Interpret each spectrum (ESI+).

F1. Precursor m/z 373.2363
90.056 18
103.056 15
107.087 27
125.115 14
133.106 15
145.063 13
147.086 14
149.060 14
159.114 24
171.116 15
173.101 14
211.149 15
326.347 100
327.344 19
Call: Ion formula probably C23H33O4+. Some main peaks are unassigned, so the spectrum may be mixed. RT = 6.7 min

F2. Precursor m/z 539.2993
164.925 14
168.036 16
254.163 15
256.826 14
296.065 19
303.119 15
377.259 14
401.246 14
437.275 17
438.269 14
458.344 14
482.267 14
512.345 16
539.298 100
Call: Ion formula probably C30H44NaO7+. This scan alone may not settle the call. RT = 8.2 min

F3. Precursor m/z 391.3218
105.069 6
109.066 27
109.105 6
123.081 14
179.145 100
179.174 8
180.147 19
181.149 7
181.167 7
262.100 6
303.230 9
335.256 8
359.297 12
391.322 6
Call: Neutral losses: CH4O to 359.297. Fragments with one fitting formula: 123.081 C8H11O+, 105.069 C8H9+. RT = 8.5 min

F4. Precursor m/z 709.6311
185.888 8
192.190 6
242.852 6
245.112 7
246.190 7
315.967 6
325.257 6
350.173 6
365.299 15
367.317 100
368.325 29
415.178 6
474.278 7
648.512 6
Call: Unassigned. RT = 8.8 min

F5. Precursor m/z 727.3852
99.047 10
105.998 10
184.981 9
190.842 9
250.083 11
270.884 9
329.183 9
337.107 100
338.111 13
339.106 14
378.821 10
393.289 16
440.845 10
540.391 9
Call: Not annotated. RT = 9.0 min

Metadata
Species named by the depositors: Porites
MS platform: maXis
Study design: Metabolomics of coral and algal interface samples, with Porites coral listed as the organism. Blanks and pooled QC runs are included.
Method: maXis QTOF
Title: Coral Interface Metabolomics
